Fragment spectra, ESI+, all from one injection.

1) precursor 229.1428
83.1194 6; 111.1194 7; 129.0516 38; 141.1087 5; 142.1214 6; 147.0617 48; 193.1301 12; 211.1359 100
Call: Best ion formula, uncertain: C12H21O4+. This scan alone may not settle the call. Elutes at 385 s.

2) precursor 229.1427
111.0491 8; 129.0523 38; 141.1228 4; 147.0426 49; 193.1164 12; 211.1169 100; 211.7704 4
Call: Best ion formula, uncertain: C12H21O4+. This scan alone may not settle the call. Some main peaks are unassigned, so the spectrum may be mixed. Elutes at 384 s.

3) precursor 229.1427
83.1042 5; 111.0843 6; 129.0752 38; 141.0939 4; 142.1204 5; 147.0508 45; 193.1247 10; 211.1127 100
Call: Best ion formula, uncertain: C12H21O4+. This scan alone may not settle the call. Some main peaks are unassigned, so the spectrum may be mixed. Elutes at 377 s.

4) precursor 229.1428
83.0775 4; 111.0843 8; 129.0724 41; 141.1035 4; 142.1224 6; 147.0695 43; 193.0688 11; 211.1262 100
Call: Best ion formula, uncertain: C12H21O4+. This scan alone may not settle the call. Some main peaks are unassigned, so the spectrum may be mixed. Elutes at 378 s.

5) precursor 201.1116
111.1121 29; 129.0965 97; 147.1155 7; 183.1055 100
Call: Best ion formula, uncertain: C10H17O4+. This scan alone may not settle the call. Some main peaks are unassigned, so the spectrum may be mixed. Elutes at 388 s.

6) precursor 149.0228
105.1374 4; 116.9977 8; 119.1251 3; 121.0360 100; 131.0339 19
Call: Best ion formula, uncertain: C8H5O3+. This scan alone may not settle the call. Some main peaks are unassigned, so the spectrum may be mixed. Elutes at 378 s.

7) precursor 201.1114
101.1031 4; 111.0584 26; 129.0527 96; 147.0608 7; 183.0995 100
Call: Losses from the precursor: H2O to 183.0995. Best ion formula, uncertain: C10H17O4+. This scan alone may not settle the call. Some main peaks are unassigned, so the spectrum may be mixed. Elutes at 384 s.

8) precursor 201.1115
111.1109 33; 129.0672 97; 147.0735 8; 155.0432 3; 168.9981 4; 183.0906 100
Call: Best ion formula, uncertain: C10H17O4+. This scan alone may not settle the call. Some main peaks are unassigned, so the spectrum may be mixed. Elutes at 390 s.

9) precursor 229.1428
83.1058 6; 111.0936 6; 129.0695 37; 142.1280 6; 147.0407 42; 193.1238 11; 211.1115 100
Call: Best ion formula, uncertain: C12H21O4+. This scan alone may not settle the call. Some main peaks are unassigned, so the spectrum may be mixed. Elutes at 379 s.

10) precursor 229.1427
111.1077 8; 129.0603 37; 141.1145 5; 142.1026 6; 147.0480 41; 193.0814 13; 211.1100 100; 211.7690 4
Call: Best ion formula, uncertain: C12H21O4+. This scan alone may not settle the call. Some main peaks are unassigned, so the spectrum may be mixed. Elutes at 381 s.

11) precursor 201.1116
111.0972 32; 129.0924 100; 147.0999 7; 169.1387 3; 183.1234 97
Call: Best ion formula, uncertain: C10H17O4+. This scan alone may not settle the call. Some main peaks are unassigned, so the spectrum may be mixed. Elutes at 375 s.

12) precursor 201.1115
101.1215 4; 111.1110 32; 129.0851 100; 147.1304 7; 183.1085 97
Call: Best ion formula, uncertain: C10H17O4+. This scan alone may not settle the call. Some main peaks are unassigned, so the spectrum may be mixed. Elutes at 377 s.

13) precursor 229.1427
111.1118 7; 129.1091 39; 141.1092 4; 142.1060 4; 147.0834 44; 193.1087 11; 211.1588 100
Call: Best ion formula, uncertain: C12H21O4+. This scan alone may not settle the call. Some main peaks are unassigned, so the spectrum may be mixed. Elutes at 386 s.

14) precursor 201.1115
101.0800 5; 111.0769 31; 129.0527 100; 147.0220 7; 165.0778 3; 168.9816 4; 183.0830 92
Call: Best ion formula, uncertain: C10H17O4+. This scan alone may not settle the call. Some main peaks are unassigned, so the spectrum may be mixed. Elutes at 386 s.

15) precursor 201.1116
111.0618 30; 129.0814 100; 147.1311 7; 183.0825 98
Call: Best ion formula, uncertain: C10H17O4+. This scan alone may not settle the call. Some main peaks are unassigned, so the spectrum may be mixed. Elutes at 378 s.

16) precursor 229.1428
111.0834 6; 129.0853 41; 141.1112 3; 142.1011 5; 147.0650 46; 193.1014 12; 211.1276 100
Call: Best ion formula, uncertain: C12H21O4+. This scan alone may not settle the call. Some main peaks are unassigned, so the spectrum may be mixed. Elutes at 390 s.

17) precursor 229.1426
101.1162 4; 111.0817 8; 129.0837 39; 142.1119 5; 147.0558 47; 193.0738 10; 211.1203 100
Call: Best ion formula, uncertain: C12H21O4+. This scan alone may not settle the call. Some main peaks are unassigned, so the spectrum may be mixed. Elutes at 382 s.

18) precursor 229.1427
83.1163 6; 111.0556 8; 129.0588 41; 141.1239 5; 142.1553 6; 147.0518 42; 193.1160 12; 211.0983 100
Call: Best ion formula, uncertain: C12H21O4+. This scan alone may not settle the call. Some main peaks are unassigned, so the spectrum may be mixed. Elutes at 375 s.

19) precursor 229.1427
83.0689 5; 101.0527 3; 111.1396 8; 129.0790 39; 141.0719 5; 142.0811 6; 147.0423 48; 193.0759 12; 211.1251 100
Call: Best ion formula, uncertain: C12H21O4+. This scan alone may not settle the call. Some main peaks are unassigned, so the spectrum may be mixed. Elutes at 380 s.

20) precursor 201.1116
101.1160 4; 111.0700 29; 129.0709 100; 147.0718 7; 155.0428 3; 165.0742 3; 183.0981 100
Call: Best ion formula, uncertain: C10H17O4+. This scan alone may not settle the call. Elutes at 385 s.

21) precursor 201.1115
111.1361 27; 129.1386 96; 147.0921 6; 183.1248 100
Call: Best ion formula, uncertain: C10H17O4+. This scan alone may not settle the call. Some main peaks are unassigned, so the spectrum may be mixed. Elutes at 376 s.

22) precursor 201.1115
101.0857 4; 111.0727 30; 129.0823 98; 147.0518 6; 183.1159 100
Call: Best ion formula, uncertain: C10H17O4+. This scan alone may not settle the call. Some main peaks are unassigned, so the spectrum may be mixed. Elutes at 381 s.

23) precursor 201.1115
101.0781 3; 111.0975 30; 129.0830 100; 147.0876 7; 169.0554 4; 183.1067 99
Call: Best ion formula, uncertain: C10H17O4+. This scan alone may not settle the call. Some main peaks are unassigned, so the spectrum may be mixed. Elutes at 389 s.

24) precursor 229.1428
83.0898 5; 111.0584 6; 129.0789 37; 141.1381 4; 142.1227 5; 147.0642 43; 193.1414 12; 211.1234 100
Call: Ion formula C12H21O4+; adduct and structure open. This scan alone may not settle the call. Some main peaks are unassigned, so the spectrum may be mixed. Elutes at 374 s.

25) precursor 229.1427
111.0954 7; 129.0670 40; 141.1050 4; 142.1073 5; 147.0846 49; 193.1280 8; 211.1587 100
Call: Best ion formula, uncertain: C12H21O4+. This scan alone may not settle the call. Some main peaks are unassigned, so the spectrum may be mixed. Elutes at 388 s.

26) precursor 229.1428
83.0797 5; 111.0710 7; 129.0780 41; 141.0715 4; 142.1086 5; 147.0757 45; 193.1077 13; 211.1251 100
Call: Best ion formula, uncertain: C12H21O4+. This scan alone may not settle the call. Some main peaks are unassigned, so the spectrum may be mixed. Elutes at 391 s.

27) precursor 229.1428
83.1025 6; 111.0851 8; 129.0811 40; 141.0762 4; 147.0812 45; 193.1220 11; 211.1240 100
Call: Losses from the precursor: 2 H2O to 193.1220. Best ion formula, uncertain: C12H21O4+. This scan alone may not settle the call. Some main peaks are unassigned, so the spectrum may be mixed. Elutes at 387 s.

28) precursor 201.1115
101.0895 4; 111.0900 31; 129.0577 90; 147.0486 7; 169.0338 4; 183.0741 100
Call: Best ion formula, uncertain: C10H17O4+. This scan alone may not settle the call. Some main peaks are unassigned, so the spectrum may be mixed. Elutes at 382 s.

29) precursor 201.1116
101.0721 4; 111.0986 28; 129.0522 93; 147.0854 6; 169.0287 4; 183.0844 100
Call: Best ion formula, uncertain: C10H17O4+. This scan alone may not settle the call. Some main peaks are unassigned, so the spectrum may be mixed. Elutes at 379 s.

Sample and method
Organism or sample type: Homo sapiens
MS platform: LTQ Orbitrap Velos (Thermo Scientific)
Material: maternal plasma
Data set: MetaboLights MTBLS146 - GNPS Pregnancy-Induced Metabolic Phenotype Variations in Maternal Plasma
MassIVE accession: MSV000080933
